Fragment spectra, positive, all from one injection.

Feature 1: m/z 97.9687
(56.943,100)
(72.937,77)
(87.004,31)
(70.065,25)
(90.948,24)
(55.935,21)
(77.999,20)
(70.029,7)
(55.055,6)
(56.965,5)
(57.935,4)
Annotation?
Likely inorganic or metal-containing ion. tR 0.2 min.

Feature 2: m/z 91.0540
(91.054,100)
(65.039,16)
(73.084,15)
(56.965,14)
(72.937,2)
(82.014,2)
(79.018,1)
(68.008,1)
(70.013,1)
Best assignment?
Ion formula probably C7H7+. tR 0.7 min.

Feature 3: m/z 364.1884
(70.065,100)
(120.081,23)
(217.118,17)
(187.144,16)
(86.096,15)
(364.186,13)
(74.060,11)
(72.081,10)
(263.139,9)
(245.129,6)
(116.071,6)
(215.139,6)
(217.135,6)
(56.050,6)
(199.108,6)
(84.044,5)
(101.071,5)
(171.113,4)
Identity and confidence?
C18H26N3O5+; most likely C18H25N3O5 as [M+H]+. No structure assigned. tR 2.2 min.
Assigned peaks: 56.050 C3H6N+ | 70.065 C4H8N+ | 72.081 C4H10N+ | 74.060 C3H8NO+ | 84.044 C4H6NO+ | 86.096 C5H12N+ | 101.071 C4H9N2O+ | 116.071 C5H10NO2+ | 120.081 C8H10N+ | 171.113 C8H15N2O2+ (loss of C10H11NO3) | 187.144 C9H19N2O2+ (loss of C9H7NO3) | 199.108 C9H15N2O3+ (loss of C9H11NO2) | 215.139 C10H19N2O3+ (loss of C8H7NO2) | 217.118 C9H17N2O4+ (loss of C9H9NO) | 245.129 C14H17N2O2+ (loss of C4H9NO3) | 263.139 C14H19N2O3+ (loss of C4H7NO2) | 364.186 C18H26N3O5+ precursor

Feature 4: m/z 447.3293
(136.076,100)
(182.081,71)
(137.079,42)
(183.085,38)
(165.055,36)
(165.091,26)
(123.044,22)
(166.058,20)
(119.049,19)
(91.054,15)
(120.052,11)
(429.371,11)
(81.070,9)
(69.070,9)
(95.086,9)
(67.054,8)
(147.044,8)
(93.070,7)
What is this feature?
Ion formula C27H44NO4+; adduct and structure open. Class: Carboxylic acids and derivatives. The selected precursor is its M+1 isotope peak. tR 3.2 min.

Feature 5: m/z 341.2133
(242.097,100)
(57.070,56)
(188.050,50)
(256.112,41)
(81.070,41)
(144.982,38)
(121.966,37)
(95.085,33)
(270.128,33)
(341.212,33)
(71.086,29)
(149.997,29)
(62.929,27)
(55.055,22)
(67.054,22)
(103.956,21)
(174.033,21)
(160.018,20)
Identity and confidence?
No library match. Formula: undetermined. Fragments with one fitting formula: 95.085 C7H11+, 81.070 C6H9+, 71.086 C5H11+, 67.054 C5H7+, 57.070 C4H9+, 55.055 C4H7+. tR 3.5 min.

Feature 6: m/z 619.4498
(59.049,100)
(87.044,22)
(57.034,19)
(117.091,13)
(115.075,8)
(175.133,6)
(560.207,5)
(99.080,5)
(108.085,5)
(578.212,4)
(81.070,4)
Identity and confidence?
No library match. Formula: undetermined. Fragments with one fitting formula: 117.091 C6H13O2+, 115.075 C6H11O2+, 87.044 C4H7O2+, 59.049 C3H7O+, 57.034 C3H5O+. tR 3.5 min.

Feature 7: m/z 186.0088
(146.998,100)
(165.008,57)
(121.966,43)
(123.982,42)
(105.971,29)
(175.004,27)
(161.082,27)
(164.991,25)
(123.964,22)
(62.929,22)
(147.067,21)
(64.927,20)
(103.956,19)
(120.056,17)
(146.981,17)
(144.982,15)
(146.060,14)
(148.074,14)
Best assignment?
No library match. Formula: undetermined. tR 4.7 min.

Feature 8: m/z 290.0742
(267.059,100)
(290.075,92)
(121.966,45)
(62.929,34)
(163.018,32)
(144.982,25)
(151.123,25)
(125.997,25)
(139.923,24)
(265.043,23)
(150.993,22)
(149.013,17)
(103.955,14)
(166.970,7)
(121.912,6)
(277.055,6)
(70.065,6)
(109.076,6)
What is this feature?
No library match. Formula: undetermined. Fragments with one fitting formula: 109.076 C6H9N2+, 70.065 C4H8N+. tR 4.8 min.

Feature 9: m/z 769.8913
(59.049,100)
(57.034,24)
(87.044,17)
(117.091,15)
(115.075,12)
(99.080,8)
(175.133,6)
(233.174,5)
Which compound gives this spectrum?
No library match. Formula: undetermined. Fragments with one fitting formula: 117.091 C6H13O2+, 115.075 C6H11O2+, 99.080 C6H11O+, 87.044 C4H7O2+, 59.049 C3H7O+, 57.034 C3H5O+. tR 5.4 min.

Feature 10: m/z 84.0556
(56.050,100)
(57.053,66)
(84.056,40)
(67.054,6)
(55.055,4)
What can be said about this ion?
Ion formula probably C3H6N3+. This spectrum alone may not be enough to confirm it. tR 5.5 min.

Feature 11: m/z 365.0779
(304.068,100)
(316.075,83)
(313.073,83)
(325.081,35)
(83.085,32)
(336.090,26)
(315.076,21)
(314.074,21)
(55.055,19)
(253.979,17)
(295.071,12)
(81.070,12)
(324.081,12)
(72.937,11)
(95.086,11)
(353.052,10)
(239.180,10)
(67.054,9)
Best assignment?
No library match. Formula: undetermined. Fragments with one fitting formula: 95.086 C7H11+, 83.085 C6H11+, 81.070 C6H9+, 67.054 C5H7+, 55.055 C4H7+. tR 6.1 min.

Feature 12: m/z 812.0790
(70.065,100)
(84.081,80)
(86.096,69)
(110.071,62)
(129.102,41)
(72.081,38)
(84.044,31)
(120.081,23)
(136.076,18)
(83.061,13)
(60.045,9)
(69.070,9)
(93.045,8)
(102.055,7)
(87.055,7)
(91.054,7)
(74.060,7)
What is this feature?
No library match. Formula: undetermined. Fragments with one fitting formula: 136.076 C8H10NO+, 129.102 C6H13N2O+, 120.081 C8H10N+, 110.071 C5H8N3+, 102.055 C4H8NO2+, 93.045 C5H5N2+, 91.054 C7H7+, 87.055 C3H7N2O+, 86.096 C5H12N+, 84.081 C5H10N+, 84.044 C4H6NO+, 83.061 C4H7N2+, 74.060 C3H8NO+, 72.081 C4H10N+, 70.065 C4H8N+, 69.070 C5H9+, 60.045 C2H6NO+. Possible markers: 136.076 (tyrosine immonium), 120.081 (phenylalanine immonium), 110.071 (histidine immonium). tR 6.1 min.

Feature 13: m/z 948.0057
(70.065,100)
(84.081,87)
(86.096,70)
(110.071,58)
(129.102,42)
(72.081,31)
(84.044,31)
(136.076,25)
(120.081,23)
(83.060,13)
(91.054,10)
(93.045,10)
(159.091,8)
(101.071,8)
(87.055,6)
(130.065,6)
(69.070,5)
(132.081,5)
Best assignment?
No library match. Formula: undetermined. Fragments with one fitting formula: 159.091 C10H11N2+, 136.076 C8H10NO+, 132.081 C9H10N+, 130.065 C9H8N+, 129.102 C6H13N2O+, 120.081 C8H10N+, 110.071 C5H8N3+, 101.071 C4H9N2O+, 93.045 C5H5N2+, 91.054 C7H7+, 87.055 C3H7N2O+, 86.096 C5H12N+, 84.081 C5H10N+, 84.044 C4H6NO+, 83.060 C4H7N2+, 72.081 C4H10N+, 70.065 C4H8N+, 69.070 C5H9+. Possible markers: 136.076 (tyrosine immonium), 120.081 (phenylalanine immonium), 110.071 (histidine immonium). tR 6.1 min.

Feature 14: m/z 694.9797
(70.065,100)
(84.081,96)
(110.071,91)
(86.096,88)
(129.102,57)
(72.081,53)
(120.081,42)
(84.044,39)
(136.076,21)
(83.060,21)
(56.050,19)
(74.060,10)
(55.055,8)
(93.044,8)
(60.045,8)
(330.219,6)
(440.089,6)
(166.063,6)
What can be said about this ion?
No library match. Formula: undetermined. Fragments with one fitting formula: 136.076 C8H10NO+, 129.102 C6H13N2O+, 120.081 C8H10N+, 110.071 C5H8N3+, 93.044 C5H5N2+, 86.096 C5H12N+, 84.081 C5H10N+, 84.044 C4H6NO+, 83.060 C4H7N2+, 74.060 C3H8NO+, 72.081 C4H10N+, 70.065 C4H8N+, 60.045 C2H6NO+, 56.050 C3H6N+, 55.055 C4H7+. Possible markers: 136.076 (tyrosine immonium), 120.081 (phenylalanine immonium), 110.071 (histidine immonium). tR 6.2 min.

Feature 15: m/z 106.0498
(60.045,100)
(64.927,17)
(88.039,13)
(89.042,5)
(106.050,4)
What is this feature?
[M+H]+ of C3H7NO3; a weak lead is SERINE, NC(CO)C(=O)O or something close to it. Class: Carboxylic acids and derivatives. tR 6.5 min.
Assigned peaks: 60.045 C2H6NO+ (loss of CH2O2) | 88.039 C3H6NO2+ (loss of H2O) | 106.050 C3H8NO3+ precursor
Ranked candidates for C3H7NO3 [M+H]+: SERINE, NC(CO)C(=O)O: 41% | none of these: 59%

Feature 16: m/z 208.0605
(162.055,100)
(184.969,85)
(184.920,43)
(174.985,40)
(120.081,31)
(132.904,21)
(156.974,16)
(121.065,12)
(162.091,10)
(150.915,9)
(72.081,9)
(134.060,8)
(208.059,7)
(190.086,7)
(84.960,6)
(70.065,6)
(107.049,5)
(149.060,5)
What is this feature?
C10H10NO4+; most likely C10H9NO4 as [M+H]+. No structure assigned. Some main peaks are unassigned, so the spectrum may be mixed. tR 7.2 min.

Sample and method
Organism: Mus musculus
MS platform: Q Exactive
Sample: time: 12 days post infection; treatment: uninfected control; material: small intestine contents; method: C8 reverse phase, positive mode, Q Exactive ddMS2
Data set: Mice GIMap Small-Intestine Positive
